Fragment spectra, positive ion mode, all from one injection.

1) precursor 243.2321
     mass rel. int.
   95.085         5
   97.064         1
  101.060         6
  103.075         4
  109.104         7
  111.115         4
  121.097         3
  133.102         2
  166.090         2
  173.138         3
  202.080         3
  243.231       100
Likely formula C15H30O2 ([M+H]+, ion C15H31O2+). RT 7.3 min.

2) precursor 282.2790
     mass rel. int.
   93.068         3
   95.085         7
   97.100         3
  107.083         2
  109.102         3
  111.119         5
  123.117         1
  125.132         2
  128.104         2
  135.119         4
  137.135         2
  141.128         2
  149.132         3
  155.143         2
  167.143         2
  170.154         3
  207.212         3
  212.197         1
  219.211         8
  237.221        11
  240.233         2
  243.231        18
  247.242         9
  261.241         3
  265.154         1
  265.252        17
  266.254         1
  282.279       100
Composition C18H36NO+; not identified further. Estimated probability 0.97. RT 7.3 min.
Peak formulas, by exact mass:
- 95.085 C7H11+ loss of C11H25NO
- 97.100 C7H13+ loss of C11H23NO
- 123.117 C9H15+ loss of C9H21NO
- 125.132 C9H17+ loss of C9H19NO
- 141.128 C9H17O+ loss of C9H19N
- 149.132 C11H17+ loss of C7H19NO
- 155.143 C10H19O+ loss of C8H17N
- 167.143 C11H19O+ loss of C7H17N
- 170.154 C10H20NO+ loss of C8H16
- 219.211 C16H27+ loss of C2H9NO
- 237.221 C16H29O+ loss of C2H7N
- 240.233 C15H30NO+ loss of C3H6
- 247.242 C18H31+ loss of H2O + NH3
- 265.252 C18H33O+ loss of NH3
- 282.279 C18H36NO+ (precursor)

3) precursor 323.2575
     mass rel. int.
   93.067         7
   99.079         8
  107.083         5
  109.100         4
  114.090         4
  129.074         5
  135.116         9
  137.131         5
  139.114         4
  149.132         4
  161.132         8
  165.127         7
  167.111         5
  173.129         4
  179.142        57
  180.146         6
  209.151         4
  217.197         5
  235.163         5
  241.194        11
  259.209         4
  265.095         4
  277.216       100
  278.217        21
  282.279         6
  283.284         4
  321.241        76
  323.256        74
A weak lead: FA 19:3;O methyl ester, C20H34O3, [M+H]+. Estimated probability 0.55. RT 7.3 min.
Peak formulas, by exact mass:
- 99.079 C6H11O+
- 109.100 C8H13+
- 135.116 C10H15+ loss of C10H20O3
- 137.131 C10H17+ loss of C10H18O3
- 149.132 C11H17+ loss of C9H18O3
- 161.132 C12H17+ loss of C8H18O3
- 165.127 C11H17O+ loss of C9H18O2
- 179.142 C12H19O+ loss of C8H16O2
- 209.151 C13H21O2+ loss of C7H14O
- 241.194 C18H25+ loss of C2H10O3
- 277.216 C18H29O2+ loss of C2H6O
- 323.256 C20H35O3+ (precursor)

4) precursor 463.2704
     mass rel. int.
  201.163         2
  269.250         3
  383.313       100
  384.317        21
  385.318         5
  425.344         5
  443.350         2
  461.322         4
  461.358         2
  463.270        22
Tentatively 2-[2-(2-pentadecoxyethoxy)ethoxy]ethyl hydrogen sulfate, CCCCCCCCCCCCCCCOCCOCCOCCOS(=O)(=O)O or a related isomer (C21H44O7S, [M+Na]+). Likely class: Organic sulfuric acids and derivatives. Estimated probability 0.69. RT 7.3 min.
Peak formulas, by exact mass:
- 383.313 C21H44NaO4+ loss of SO3
- 463.270 C21H44NaO7S+ (precursor)
Possible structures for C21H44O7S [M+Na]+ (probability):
- 2-[2-(2-pentadecoxyethoxy)ethoxy]ethyl hydrogen sulfate, CCCCCCCCCCCCCCCOCCOCCOCCOS(=O)(=O)O 0.69
- none of these 0.31

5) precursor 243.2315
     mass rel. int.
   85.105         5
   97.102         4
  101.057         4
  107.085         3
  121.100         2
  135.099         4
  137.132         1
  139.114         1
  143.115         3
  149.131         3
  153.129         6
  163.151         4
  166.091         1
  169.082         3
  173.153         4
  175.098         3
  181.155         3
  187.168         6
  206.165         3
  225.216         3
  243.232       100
Tentative composition C15H31O2+. RT 7.3 min.

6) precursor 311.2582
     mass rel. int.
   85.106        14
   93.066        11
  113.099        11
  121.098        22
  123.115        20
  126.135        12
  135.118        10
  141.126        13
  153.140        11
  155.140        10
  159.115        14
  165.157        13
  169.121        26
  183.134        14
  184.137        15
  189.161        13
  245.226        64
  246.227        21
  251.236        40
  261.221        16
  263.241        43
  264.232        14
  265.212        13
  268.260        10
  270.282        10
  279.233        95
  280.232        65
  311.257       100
Tentative composition C19H35O3+. RT 7.3 min.

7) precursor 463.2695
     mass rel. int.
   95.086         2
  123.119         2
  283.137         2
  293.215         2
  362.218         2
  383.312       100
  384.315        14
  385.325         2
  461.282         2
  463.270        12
Tentative composition C21H44NaO7S+. Likely class: Organic sulfuric acids and derivatives. Estimated probability 0.57. RT 7.3 min.
Peak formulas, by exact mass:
- 383.312 C21H44NaO4+ loss of SO3
- 463.270 C21H44NaO7S+ (precursor)
Possible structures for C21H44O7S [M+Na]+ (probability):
- 2-[2-(2-pentadecoxyethoxy)ethoxy]ethyl hydrogen sulfate, CCCCCCCCCCCCCCCOCCOCCOCCOS(=O)(=O)O 0.29
- none of these 0.71

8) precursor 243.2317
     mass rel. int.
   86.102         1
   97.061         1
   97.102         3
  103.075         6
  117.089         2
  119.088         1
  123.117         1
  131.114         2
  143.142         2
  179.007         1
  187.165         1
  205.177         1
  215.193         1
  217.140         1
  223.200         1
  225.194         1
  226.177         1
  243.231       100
Likely formula C15H30O2 ([M+H]+, ion C15H31O2+). RT 7.3 min.

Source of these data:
Organism or sample type: Homo sapiens
Instrument: maXis
Preparation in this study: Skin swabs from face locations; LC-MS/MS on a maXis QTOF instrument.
Sample: time: day 1, 4 hours after first use; material: facial skin swab; treatment: Colgate facial cleanser
Project: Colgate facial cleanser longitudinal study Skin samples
